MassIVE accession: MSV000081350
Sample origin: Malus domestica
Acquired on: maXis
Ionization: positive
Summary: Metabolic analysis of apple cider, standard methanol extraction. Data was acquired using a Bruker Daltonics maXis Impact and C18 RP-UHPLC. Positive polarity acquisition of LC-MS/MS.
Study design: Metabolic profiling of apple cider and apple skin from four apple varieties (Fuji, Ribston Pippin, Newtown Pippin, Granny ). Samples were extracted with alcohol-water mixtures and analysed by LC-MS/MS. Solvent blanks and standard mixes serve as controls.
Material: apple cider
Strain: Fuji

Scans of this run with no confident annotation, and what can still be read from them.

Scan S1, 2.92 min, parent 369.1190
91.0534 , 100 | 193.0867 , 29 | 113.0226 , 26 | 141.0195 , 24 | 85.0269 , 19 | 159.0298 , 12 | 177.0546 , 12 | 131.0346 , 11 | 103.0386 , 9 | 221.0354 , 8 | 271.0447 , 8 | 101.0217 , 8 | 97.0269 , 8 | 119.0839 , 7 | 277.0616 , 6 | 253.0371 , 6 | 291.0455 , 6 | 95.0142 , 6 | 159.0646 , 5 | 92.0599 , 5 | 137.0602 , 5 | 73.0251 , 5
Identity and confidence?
Ion formula C17H21O9+; adduct and structure open. Class: Organooxygen compounds. A better scan would help confirm this.
Peaks:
  91.0534 C7H7+
  103.0386 C4H7O3+
  113.0226 C5H5O3+
  131.0346 C5H7O4+
  137.0602 C8H9O2+
  159.0646 C7H11O4+
  177.0546 C10H9O3+
  193.0867 C11H13O3+
  271.0447 C11H11O8+ (loss of C6H10O)

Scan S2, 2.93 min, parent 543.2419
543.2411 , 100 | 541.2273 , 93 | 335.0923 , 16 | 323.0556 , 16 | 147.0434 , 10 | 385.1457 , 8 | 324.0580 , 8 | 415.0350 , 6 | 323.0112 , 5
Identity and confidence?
Ion formula C24H40NaO12+; adduct and structure open. A better scan would help confirm this.

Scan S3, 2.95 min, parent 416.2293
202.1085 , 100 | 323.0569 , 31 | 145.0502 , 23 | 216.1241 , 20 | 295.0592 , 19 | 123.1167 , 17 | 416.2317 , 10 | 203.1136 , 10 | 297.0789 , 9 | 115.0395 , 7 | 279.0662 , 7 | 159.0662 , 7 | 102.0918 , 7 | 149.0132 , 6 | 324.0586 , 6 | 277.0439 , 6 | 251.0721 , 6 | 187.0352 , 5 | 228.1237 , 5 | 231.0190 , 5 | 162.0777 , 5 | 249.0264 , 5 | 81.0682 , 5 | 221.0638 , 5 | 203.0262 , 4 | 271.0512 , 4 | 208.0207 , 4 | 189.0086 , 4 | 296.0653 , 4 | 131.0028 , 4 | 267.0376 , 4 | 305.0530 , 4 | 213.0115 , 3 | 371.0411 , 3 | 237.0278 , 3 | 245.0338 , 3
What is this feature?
C20H34NO8+; most likely C20H33NO8 as [M+H]+. No structure assigned. A better scan would help confirm this.
Peaks:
  102.0918 C5H12NO+
  115.0395 C5H7O3+
  123.1167 C9H15+
  145.0502 C6H9O4+
  202.1085 C9H16NO4+
  216.1241 C10H18NO4+
  221.0638 C8H13O7+
  228.1237 C11H18NO4+
  416.2317 C20H34NO8+ precursor

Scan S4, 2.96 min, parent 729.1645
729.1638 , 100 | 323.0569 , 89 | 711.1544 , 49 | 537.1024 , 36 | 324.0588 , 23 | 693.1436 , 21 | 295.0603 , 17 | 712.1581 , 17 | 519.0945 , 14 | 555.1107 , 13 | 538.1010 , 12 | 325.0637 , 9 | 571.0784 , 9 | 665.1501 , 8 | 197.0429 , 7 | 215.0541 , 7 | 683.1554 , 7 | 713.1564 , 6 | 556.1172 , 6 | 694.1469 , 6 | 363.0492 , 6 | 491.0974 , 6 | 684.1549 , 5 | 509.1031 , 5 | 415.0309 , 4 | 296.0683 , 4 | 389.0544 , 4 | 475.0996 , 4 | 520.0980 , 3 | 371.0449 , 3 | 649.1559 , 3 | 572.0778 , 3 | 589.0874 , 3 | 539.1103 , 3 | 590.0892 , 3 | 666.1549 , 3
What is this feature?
Ion formula probably C32H34NaO18+.
Peaks:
  215.0541 C9H11O6+
  295.0603 C17H11O5+
  665.1501 C31H30NaO15+ (loss of CH2O2 + H2O)
  683.1554 C31H32NaO16+ (loss of CH2O2)
  711.1544 C32H32NaO17+ (loss of H2O)
  729.1638 C32H34NaO18+ precursor
Structure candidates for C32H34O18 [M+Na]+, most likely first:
  O=C(OC1CC(O)(C(=O)O)CC(O)C1O)C1=Cc2cc(O)c(O)cc2C(c2ccc(O)c(O)c2)C1C(=O)OC1CC(O)(C(=O)O)CC(O)C1O (0.14)
  O=C(C=Cc1cc(O)c2c(c1)C(C(=O)OC1CC(O)(C(=O)O)CC(O)C1O)C(c1ccc(O)c(O)c1)O2)OC1CC(O)(C(=O)O)CC(O)C1O (0.07)
  O=C(C=Cc1cc(O)c2c(c1)C(c1ccc(O)c(O)c1)C(C(=O)OC1CC(O)(C(=O)O)CC(O)C1O)O2)OC1CC(O)(C(=O)O)CC(O)C1O (0.05)
  O=C(C=Cc1cc(O)c(O)c(-c2cc(C=CC(=O)OC3CC(O)(C(=O)O)CC(O)C3O)cc(O)c2O)c1)OC1CC(O)(C(=O)O)CC(O)C1O (0.04)
  O=C(C=Cc1ccc(O)c2c1C(C(=O)OC1CC(O)(C(=O)O)CC(O)C1O)C(c1ccc(O)c(O)c1)O2)OC1CC(O)(C(=O)O)CC(O)C1O (0.03)
  something else (0.67)

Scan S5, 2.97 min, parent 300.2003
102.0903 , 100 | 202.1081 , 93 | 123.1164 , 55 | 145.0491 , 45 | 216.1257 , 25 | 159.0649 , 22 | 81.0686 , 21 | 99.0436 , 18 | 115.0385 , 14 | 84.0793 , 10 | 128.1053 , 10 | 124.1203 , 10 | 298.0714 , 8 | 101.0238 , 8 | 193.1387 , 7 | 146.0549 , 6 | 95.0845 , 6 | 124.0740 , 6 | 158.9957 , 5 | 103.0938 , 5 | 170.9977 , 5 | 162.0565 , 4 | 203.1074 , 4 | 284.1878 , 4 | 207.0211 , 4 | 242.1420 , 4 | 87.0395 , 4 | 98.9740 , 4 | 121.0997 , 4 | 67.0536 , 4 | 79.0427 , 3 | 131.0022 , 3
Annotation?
Reads as magnesium adduct ion (MgC12H31NO4Na+).

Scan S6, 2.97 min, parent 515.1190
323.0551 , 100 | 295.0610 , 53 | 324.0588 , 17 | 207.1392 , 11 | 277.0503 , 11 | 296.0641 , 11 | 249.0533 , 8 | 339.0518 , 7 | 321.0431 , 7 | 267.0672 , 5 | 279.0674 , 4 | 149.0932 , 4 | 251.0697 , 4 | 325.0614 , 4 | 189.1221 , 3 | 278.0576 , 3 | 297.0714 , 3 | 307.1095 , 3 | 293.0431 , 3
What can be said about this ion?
C25H23O12+; most likely C25H22O12 as [M+H]+. No structure assigned.
Peaks:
  249.0533 C16H9O3+
  277.0503 C17H9O4+
  295.0610 C17H11O5+
  321.0431 C11H13O11+
  323.0551 C18H11O6+
  339.0518 C18H11O7+

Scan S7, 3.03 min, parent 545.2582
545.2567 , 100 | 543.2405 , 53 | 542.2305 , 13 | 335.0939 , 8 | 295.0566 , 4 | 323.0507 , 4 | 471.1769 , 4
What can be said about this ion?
Ion formula probably C24H42NaO12+.

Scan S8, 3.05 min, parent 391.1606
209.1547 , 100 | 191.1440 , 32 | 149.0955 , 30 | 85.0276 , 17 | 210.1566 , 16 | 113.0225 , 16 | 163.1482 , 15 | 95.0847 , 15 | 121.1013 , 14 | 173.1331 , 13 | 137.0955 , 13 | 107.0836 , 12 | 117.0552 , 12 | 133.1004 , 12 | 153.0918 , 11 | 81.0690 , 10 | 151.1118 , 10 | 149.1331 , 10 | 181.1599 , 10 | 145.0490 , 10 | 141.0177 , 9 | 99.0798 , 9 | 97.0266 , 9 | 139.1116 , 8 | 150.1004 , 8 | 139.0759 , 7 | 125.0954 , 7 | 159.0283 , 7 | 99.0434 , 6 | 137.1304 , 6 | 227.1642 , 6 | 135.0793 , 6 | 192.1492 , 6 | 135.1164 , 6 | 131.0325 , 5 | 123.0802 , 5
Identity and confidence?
Formula candidates: C17H27O10+, score 0.74. The first would be C17H26O10 as [M+H]+. If C17H27O10+: main product ions: 227.1642 C13H23O3+, 209.1547 C13H21O2+, 191.1440 C13H19O+, 173.1331 C13H17+, 163.1482 C12H19+, 159.0283 C6H7O5+, 153.0918 C9H13O2+, 151.1118 C10H15O+, 149.1331 C11H17+, 149.0955 C10H13O+, 145.0490 C6H9O4+, 141.0177 C6H5O4+, 139.1116 C9H15O+, 139.0759 C8H11O2+, 137.0955 C9H13O+, 135.1164 C10H15+, 135.0793 C9H11O+, 133.1004 C10H13+, 131.0325 C5H7O4+, 125.0954 C8H13O+, 123.0802 C8H11O+, 121.1013 C9H13+, 117.0552 C5H9O3+, 113.0225 C5H5O3+, 99.0798 C6H11O+, 99.0434 C5H7O2+, 95.0847 C7H11+, 85.0276 C4H5O2+, 81.0690 C6H9+.

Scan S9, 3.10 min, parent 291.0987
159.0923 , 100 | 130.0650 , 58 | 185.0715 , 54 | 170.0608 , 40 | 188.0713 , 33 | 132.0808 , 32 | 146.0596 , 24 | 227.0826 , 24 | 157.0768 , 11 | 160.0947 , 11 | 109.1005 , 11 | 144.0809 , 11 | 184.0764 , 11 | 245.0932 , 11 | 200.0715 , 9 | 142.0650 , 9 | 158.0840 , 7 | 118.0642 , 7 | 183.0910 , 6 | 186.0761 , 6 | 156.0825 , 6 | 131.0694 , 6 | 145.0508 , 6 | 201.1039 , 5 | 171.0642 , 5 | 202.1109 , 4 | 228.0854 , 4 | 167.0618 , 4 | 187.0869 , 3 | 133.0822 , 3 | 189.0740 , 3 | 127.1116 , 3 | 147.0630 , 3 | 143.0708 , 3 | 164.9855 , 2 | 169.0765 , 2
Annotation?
Tentatively Malonyltryptophan, O=C(O)CC(=O)NC(Cc1c[nH]c2ccccc12)C(=O)O (C14H14N2O5, [M+H]+). Class: Carboxylic acids and derivatives.
Peaks:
  118.0642 C8H8N+
  130.0650 C9H8N+
  132.0808 C9H10N+
  142.0650 C10H8N+
  144.0809 C10H10N+
  146.0596 C9H8NO+
  157.0768 C10H9N2+
  159.0923 C10H11N2+
  170.0608 C11H8NO+
  183.0910 C12H11N2+
  184.0764 C12H10NO+
  185.0715 C11H9N2O+
  188.0713 C11H10NO2+
  200.0715 C12H10NO2+ (loss of C2H5NO3)
  227.0826 C13H11N2O2+ (loss of CH2O2 + H2O)
  245.0932 C13H13N2O3+ (loss of CH2O2)
Structure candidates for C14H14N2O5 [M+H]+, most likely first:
  Malonyltryptophan, O=C(O)CC(=O)NC(Cc1c[nH]c2ccccc12)C(=O)O (0.66)
  something else (0.34)

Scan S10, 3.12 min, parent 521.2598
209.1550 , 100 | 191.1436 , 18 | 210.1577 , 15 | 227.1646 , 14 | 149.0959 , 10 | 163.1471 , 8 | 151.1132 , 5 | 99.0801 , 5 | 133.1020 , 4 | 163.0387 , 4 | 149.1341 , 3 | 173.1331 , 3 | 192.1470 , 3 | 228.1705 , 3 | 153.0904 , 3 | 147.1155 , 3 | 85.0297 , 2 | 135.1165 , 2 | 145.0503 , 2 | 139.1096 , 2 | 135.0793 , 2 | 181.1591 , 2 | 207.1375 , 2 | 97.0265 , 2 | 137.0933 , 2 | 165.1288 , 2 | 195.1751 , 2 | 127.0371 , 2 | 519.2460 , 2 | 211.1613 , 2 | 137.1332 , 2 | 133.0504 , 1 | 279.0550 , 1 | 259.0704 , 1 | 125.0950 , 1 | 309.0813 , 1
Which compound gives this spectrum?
Ion formula C24H41O12+; adduct and structure open.

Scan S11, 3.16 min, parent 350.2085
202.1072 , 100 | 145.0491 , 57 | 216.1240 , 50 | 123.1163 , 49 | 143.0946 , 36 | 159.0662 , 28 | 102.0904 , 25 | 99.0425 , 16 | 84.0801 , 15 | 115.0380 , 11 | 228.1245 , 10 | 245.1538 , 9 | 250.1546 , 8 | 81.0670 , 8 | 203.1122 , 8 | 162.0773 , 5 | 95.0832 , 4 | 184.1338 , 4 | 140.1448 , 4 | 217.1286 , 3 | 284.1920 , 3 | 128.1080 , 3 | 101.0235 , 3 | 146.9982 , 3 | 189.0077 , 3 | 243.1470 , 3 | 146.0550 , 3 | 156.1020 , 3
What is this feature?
C18H28N3O4+; most likely C18H27N3O4 as [M+H]+. No structure assigned. A better scan would help confirm this.
Peaks:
  84.0801 C5H10N+
  102.0904 C5H12NO+
  115.0380 C5H7O3+
  123.1163 C9H15+
  145.0491 C6H9O4+
  202.1072 C9H16NO4+
  216.1240 C10H18NO4+
  228.1245 C14H16N2O+•
  245.1538 C16H21O2+
  250.1546 C13H20N3O2+

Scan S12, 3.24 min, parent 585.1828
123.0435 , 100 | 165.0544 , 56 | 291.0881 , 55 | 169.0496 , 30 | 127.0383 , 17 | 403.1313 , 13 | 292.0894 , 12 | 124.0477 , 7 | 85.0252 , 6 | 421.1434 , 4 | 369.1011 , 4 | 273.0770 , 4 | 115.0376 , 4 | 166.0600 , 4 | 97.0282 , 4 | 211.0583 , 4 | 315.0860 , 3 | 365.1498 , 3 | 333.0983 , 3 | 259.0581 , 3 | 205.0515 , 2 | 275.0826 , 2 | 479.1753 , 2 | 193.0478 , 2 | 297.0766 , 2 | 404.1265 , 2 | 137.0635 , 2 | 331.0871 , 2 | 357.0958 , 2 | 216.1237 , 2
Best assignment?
Tentatively 3-hydroxyphloretin 2'-O-xylosylglucoside, O=C(CCc1ccc(O)c(O)c1)c1c(O)cc(O)cc1OC1OC(COC2OCC(O)C(O)C2O)C(O)C(O)C1O or a related isomer (C26H32O15, [M+H]+). Class: Flavonoids.
Peaks:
  123.0435 C7H7O2+
  127.0383 C6H7O3+
  165.0544 C9H9O3+
  169.0496 C8H9O4+
  291.0881 C15H15O6+
  369.1011 C13H21O12+

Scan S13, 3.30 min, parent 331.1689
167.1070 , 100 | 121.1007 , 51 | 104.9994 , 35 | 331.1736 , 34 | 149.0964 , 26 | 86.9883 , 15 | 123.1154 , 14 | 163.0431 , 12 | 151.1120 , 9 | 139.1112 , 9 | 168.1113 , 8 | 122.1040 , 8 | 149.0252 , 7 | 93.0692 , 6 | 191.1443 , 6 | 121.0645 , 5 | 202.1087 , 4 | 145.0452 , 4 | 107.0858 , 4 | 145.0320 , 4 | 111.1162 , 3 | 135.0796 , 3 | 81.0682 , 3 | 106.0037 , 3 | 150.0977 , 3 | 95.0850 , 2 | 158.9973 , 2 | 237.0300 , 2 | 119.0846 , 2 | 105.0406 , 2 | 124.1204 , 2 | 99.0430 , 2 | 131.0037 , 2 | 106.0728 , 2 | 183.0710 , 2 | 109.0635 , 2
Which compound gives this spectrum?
Fragments with one fitting formula: 149.0964 C10H13O+, 121.1007 C9H13+.

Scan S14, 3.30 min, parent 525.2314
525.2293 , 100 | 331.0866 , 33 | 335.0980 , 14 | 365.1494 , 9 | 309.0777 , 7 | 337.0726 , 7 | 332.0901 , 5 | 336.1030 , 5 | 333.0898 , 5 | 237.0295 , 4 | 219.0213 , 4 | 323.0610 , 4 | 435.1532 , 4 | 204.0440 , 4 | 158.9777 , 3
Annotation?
Ion formula C24H38NaO11+; adduct and structure open. A better scan would help confirm this.

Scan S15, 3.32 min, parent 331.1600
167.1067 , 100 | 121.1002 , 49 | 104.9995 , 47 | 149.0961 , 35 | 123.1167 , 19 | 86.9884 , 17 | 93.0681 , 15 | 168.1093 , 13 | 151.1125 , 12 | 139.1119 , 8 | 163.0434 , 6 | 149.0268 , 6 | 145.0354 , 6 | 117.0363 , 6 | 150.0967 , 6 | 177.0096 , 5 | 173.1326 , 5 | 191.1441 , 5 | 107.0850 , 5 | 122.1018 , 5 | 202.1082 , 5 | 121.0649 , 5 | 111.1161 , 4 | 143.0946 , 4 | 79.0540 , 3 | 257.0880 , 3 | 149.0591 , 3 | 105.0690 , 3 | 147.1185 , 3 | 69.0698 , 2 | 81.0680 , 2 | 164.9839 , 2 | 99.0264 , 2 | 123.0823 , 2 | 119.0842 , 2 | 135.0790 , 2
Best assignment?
Fragments with one fitting formula: 151.1125 C10H15O+, 123.1167 C9H15+.

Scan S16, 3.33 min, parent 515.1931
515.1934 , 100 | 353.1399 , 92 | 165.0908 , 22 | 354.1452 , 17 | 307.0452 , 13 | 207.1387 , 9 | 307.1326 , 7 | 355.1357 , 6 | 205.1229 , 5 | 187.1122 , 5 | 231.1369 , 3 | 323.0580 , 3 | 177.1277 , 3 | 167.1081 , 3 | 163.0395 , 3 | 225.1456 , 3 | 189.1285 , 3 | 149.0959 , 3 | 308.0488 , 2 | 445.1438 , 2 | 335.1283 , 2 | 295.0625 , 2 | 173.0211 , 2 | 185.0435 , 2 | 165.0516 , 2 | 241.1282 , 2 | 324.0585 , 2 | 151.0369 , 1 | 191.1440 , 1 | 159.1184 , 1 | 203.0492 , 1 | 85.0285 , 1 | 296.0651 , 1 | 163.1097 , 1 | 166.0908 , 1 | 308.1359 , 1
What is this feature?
Ion formula probably C22H36NaO10S+.
Peaks:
  165.0908 C10H13O2+
  187.1122 C13H15O+
  205.1229 C13H17O2+
  207.1387 C13H19O2+
  307.0452 C9H16NaO8S+
  307.1326 C15H24NaO3S+
  353.1399 C16H26NaO5S+
  515.1934 C22H36NaO10S+ precursor
